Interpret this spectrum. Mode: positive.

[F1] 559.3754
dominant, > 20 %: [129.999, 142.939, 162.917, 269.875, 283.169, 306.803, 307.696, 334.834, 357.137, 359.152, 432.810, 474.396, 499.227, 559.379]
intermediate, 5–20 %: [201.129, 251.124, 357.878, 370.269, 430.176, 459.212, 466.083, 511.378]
Losses from the precursor: CH4S to 511.378. Retention 432 s.

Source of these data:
MS platform: maXis
Material: natural product library compound MLS001140855
Method: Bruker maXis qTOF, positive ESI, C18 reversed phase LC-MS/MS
Run type: standard
Data set: NIH Natural Products Library
Accession: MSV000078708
